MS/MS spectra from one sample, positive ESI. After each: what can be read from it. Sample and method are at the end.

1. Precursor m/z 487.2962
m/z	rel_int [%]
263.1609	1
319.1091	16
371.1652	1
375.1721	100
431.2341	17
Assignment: Tentatively CC(C)(C)c1cc2c(c(C(C)(C)C)c1)OP(=O)(O)Oc1c(cc(C(C)(C)C)cc1C(C)(C)C)C2 (C29H43O4P, [M+H]+). Estimated probability 0.53. Retention 6.2 min.
Fragment ions: 319.1091 C17H20O4P+; 375.1721 C21H28O4P+; 431.2341 C25H36O4P+ (C4H8 lost)
Structure candidates for C29H43O4P [M+H]+, most likely first: CC(C)(C)c1cc2c(c(C(C)(C)C)c1)OP(=O)(O)Oc1c(cc(C(C)(C)C)cc1C(C)(C)C)C2, p=0.53; CC(C)(C)c1ccc2c(C(C)(C)C)c1Cc1c(C(C)(C)C)ccc(c1C(C)(C)C)OP(=O)(O)O2, p=0.04; COP1(=O)Oc2c(cc(C(C)(C)C)cc2C(C)(C)C)-c2cc(C(C)(C)C)cc(C(C)(C)C)c2O1, p=0.04; CC(C)(C)c1cc2c(c(C(C)(C)C)c1)Cc1c(cc(C(C)(C)C)cc1C(C)(C)C)OP(=O)(O)O2, p=0.04; none of these, p=0.35

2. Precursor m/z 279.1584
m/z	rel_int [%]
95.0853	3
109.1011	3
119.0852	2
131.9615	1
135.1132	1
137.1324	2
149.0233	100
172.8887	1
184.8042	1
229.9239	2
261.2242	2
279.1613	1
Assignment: Tentatively Dibutyl phthalate, CCCCOC(=O)c1ccccc1C(=O)OCCCC or a related isomer (C16H22O4, [M+H]+). Estimated probability 0.52. Retention 6.1 min.
Fragment ions: 149.0233 C8H5O3+; 279.1613 C16H23O4+ precursor
Structure candidates for C16H22O4 [M+H]+, most likely first: Dibutyl phthalate, CCCCOC(=O)c1ccccc1C(=O)OCCCC, p=0.52; Diisobutyl phthalate, CC(C)COC(=O)c1ccccc1C(=O)OCC(C)C, p=0.07; MEHP, CCCCC(CC)COC(=O)c1ccccc1C(=O)O, p=0.05; none of these, p=0.36

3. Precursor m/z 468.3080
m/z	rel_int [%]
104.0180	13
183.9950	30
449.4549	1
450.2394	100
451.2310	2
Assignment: Ion formula C22H47NO7P+; adduct and structure open. This scan alone may not settle the call. Much of the strong signal is not assigned to this ion. Retention 6.2 min.

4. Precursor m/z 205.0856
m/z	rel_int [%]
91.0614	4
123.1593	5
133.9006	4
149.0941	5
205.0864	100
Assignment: Best ion formula, uncertain: C12H13O3+. This scan alone may not settle the call. Retention 6.3 min.

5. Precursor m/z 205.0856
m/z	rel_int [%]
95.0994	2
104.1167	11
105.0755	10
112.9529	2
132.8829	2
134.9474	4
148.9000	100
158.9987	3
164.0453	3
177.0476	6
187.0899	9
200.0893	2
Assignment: Best ion formula, uncertain: C12H13O3+. This scan alone may not settle the call. Much of the strong signal is not assigned to this ion. Retention 6.1 min.

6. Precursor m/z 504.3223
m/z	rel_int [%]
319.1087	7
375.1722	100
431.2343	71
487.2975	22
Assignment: Best ion formula, uncertain: C29H47NO4P+. Estimated probability 0.59. Retention 6.0 min.
Fragment ions: 319.1087 C17H20O4P+; 375.1722 C21H28O4P+; 431.2343 C25H36O4P+ (C4H11N lost); 487.2975 C29H44O4P+ (NH3 lost)
Structure candidates for C29H43O4P [M+NH4]+, most likely first: CC(C)(C)c1cc2c(c(C(C)(C)C)c1)OP(=O)(O)Oc1c(cc(C(C)(C)C)cc1C(C)(C)C)C2, p=0.47; none of these, p=0.53

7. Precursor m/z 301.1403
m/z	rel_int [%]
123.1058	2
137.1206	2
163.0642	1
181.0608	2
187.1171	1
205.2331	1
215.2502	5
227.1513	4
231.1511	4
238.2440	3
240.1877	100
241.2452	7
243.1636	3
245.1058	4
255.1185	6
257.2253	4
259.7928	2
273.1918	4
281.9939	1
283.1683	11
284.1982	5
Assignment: Ion formula C16H22NaO4+; adduct and structure open. This ion alone may not settle the call. Much of the strong signal is not assigned to this ion. Retention 6.2 min.

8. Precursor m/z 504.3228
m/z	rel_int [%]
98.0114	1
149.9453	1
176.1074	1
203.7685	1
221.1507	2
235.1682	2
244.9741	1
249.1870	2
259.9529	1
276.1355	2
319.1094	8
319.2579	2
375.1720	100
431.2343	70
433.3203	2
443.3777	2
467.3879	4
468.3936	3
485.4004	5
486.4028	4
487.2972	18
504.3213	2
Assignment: Best ion formula, uncertain: C29H47NO4P+. Estimated probability 0.59. Retention 6.2 min.
Fragment ions: 319.1094 C17H20O4P+; 375.1720 C21H28O4P+; 431.2343 C25H36O4P+ (C4H11N lost); 487.2972 C29H44O4P+ (NH3 lost); 504.3213 C29H47NO4P+ precursor
Structure candidates for C29H43O4P [M+NH4]+, most likely first: CC(C)(C)c1cc2c(c(C(C)(C)C)c1)OP(=O)(O)Oc1c(cc(C(C)(C)C)cc1C(C)(C)C)C2, p=0.47; none of these, p=0.53

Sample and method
Source: Homo sapiens
Instrument: LTQ Velos ETD
This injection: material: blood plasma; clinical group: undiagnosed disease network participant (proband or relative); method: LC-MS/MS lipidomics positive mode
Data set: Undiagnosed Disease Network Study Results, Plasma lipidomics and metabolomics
